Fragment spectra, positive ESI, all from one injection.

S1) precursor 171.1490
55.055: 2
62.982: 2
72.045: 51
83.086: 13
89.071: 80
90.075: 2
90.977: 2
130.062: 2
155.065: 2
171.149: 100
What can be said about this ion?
Likely formula C9H18N2O ([M+H]+, ion C9H19N2O+). (p = 0.90). tR 6.5 min.
Peak assignments: 171.149 precursor | 89.071 C3H9N2O+ (C6H10 lost) | 83.086 C6H11+ (C3H8N2O lost) | 72.045 C3H6NO+ (C6H13N lost)
Structure candidates for C9H18N2O [M+H]+, most likely first: 0.28 3-Cyclohexyl-1,1-dimethylurea, CN(C)C(=O)NC1CCCCC1 | 0.72 something else

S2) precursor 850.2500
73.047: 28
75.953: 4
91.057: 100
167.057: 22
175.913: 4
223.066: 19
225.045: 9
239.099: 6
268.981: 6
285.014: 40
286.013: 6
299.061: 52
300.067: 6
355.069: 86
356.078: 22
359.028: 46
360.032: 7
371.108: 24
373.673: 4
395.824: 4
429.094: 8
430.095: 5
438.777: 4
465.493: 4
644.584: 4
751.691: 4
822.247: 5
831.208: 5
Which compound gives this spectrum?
Reads as siloxane background ion. (p = 0.95). tR 6.4 min.

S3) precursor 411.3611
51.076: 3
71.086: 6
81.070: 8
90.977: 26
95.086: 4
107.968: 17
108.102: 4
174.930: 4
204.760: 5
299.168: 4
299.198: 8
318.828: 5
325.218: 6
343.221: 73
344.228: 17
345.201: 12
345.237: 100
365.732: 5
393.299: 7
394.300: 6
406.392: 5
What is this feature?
By mass alone: 81.070 C6H9+, 71.086 C5H11+. tR 6.4 min.

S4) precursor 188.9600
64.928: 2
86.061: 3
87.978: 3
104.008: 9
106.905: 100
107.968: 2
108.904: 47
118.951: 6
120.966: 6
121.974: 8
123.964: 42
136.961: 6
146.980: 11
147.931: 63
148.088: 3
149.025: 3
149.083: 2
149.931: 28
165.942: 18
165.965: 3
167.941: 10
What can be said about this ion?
Reads as inorganic or metal-containing ion. (p = 0.80). tR 6.5 min.

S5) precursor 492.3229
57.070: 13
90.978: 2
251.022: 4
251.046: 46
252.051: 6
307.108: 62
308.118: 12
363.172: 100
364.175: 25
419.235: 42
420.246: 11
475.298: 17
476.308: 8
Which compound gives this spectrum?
[M+NH4]+ of C28H43O4P; best candidate, uncertain: bis(2,4-ditert-butylphenyl) hydrogen phosphate, CC(C)(C)c1ccc(OP(=O)(O)Oc2ccc(C(C)(C)C)cc2C(C)(C)C)c(C(C)(C)C)c1. Class: Organic phosphoric acids and derivatives. (p = 0.64). tR 6.3 min.
Peak assignments: 475.298 C28H44O4P+ (NH3 lost) | 419.235 C24H36O4P+ (C4H11N lost) | 363.172 C20H28O4P+ (C8H19N lost) | 307.108 C16H20O4P+ (C12H27N lost) | 251.046 C12H12O4P+ | 57.070 C4H9+
Structure candidates for C28H43O4P [M+NH4]+, most likely first: 0.64 bis(2,4-ditert-butylphenyl) hydrogen phosphate, CC(C)(C)c1ccc(OP(=O)(O)Oc2ccc(C(C)(C)C)cc2C(C)(C)C)c(C(C)(C)C)c1 | 0.04 bis(2,6-ditert-butylphenyl) hydrogen phosphate, CC(C)(C)c1cccc(C(C)(C)C)c1OP(=O)(O)Oc1c(C(C)(C)C)cccc1C(C)(C)C | 0.03 bis(3,5-ditert-butylphenyl) hydrogen phosphate, CC(C)(C)c1cc(OP(=O)(O)Oc2cc(C(C)(C)C)cc(C(C)(C)C)c2)cc(C(C)(C)C)c1 | 0.29 something else

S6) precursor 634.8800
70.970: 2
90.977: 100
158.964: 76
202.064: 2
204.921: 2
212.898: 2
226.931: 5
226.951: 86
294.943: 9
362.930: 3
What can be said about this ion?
Reads as inorganic or metal-containing ion. (p = 0.80). tR 6.5 min.

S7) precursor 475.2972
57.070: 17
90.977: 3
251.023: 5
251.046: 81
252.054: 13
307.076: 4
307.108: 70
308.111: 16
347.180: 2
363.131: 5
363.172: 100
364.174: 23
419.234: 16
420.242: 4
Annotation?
Likely formula C28H43O4P ([M+H]+, ion C28H44O4P+). Class: Organic phosphoric acids and derivatives. (p = 0.90). tR 6.4 min.
Peak assignments: 419.234 C24H36O4P+ (C4H8 lost) | 363.172 C20H28O4P+ (C8H16 lost) | 307.108 C16H20O4P+ (C12H24 lost) | 251.046 C12H12O4P+ | 57.070 C4H9+
Structure candidates for C28H43O4P [M+H]+, most likely first: 0.30 bis(2,4-ditert-butylphenyl) hydrogen phosphate, CC(C)(C)c1ccc(OP(=O)(O)Oc2ccc(C(C)(C)C)cc2C(C)(C)C)c(C(C)(C)C)c1 | 0.07 bis(2,6-ditert-butylphenyl) hydrogen phosphate, CC(C)(C)c1cccc(C(C)(C)C)c1OP(=O)(O)Oc1c(C(C)(C)C)cccc1C(C)(C)C | 0.04 CC(C)(C)CC(C)(C)c1ccc(OP(=O)(O)Oc2ccc(C(C)(C)CC(C)(C)C)cc2)cc1 | 0.03 bis(3,5-ditert-butylphenyl) hydrogen phosphate, CC(C)(C)c1cc(OP(=O)(O)Oc2cc(C(C)(C)C)cc(C(C)(C)C)c2)cc(C(C)(C)C)c1 | 0.56 something else

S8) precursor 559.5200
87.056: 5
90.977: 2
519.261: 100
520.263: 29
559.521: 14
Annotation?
Best ion formula, uncertain: C34H68N2NaO2+. Another ion of the same compound would help confirm this. Some main peaks are unassigned, so the spectrum may be mixed. tR 6.4 min.

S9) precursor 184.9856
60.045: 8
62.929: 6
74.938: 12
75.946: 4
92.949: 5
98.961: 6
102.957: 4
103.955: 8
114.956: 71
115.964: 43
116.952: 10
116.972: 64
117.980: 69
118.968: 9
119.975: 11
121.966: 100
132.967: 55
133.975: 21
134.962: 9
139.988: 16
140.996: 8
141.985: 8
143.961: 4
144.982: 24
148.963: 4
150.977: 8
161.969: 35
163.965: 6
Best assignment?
Reads as inorganic or metal-containing ion. (p = 0.80). tR 6.5 min.

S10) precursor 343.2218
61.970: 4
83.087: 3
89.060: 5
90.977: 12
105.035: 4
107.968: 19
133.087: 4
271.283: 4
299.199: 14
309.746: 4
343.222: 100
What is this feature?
By mass alone: 89.060 C4H9O2+, 83.087 C6H11+. tR 6.3 min.

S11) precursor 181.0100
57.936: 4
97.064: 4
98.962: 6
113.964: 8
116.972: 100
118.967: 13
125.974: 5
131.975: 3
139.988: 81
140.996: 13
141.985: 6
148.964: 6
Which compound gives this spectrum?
Reads as inorganic or metal-containing ion. (p = 0.80). tR 6.5 min.

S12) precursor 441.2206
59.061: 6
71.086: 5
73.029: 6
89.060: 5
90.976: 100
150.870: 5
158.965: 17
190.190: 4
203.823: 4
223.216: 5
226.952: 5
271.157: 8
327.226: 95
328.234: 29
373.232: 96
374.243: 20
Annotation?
By mass alone: 73.029 C3H5O2+, 71.086 C5H11+, 59.061 C2H7N2+. tR 6.5 min.

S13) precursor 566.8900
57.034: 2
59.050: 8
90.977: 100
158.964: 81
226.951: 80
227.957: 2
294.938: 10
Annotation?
Reads as inorganic or metal-containing ion. (p = 0.80). tR 6.5 min.

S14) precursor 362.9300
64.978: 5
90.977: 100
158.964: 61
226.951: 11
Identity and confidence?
Likely salt cluster ion: C2H9O10SNa6+. (p = 0.97). tR 6.5 min.

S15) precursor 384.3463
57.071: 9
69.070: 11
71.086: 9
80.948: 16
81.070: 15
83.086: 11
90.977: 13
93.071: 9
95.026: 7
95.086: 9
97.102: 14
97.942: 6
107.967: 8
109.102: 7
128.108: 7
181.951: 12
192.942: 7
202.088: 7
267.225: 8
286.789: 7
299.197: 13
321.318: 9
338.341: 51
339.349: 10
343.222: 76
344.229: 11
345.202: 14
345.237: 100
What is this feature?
Best ion formula, uncertain: C23H46NO3+. Some main peaks are unassigned, so the spectrum may be mixed. tR 6.3 min.

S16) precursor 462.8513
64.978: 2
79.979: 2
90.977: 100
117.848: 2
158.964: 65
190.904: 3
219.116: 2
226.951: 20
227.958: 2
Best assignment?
Likely salt cluster ion: C4H8O10Cl2Na6K+. (p = 0.87). tR 6.4 min.

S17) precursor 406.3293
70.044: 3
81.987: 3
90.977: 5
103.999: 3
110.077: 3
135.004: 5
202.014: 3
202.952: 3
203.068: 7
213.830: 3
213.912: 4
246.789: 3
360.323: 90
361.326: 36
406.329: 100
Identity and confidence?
Best ion formula, uncertain: C23H45NNaO3+. Another ion of the same compound would help confirm this. (p = 0.76). tR 6.5 min.
Peak assignments: 406.329 precursor | 360.323 C22H43NNaO+ (CH2O2 lost)

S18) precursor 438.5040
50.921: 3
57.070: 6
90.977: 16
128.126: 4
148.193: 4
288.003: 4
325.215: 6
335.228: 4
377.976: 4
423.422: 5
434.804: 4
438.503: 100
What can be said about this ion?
Best ion formula, uncertain: C30H64N+. This scan alone may not settle the call. tR 6.4 min.

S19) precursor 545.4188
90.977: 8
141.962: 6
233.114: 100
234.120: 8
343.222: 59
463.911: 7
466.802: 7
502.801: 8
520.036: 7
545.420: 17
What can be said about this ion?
Best ion formula, uncertain: C32H58NaO5+. This scan alone may not settle the call. (p = 0.68). tR 6.3 min.
Peak assignments: 545.420 precursor | 343.222 C20H32NaO3+ | 233.114 C12H18NaO3+

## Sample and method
Organism or sample type: Homo sapiens
Instrument: Q Exactive
Preparation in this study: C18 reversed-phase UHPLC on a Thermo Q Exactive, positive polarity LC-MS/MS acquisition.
Method: C18 RP-UHPLC, positive mode, Q Exactive
Material: feces
Dataset: ONR HumanStudy
Tags: Sleep
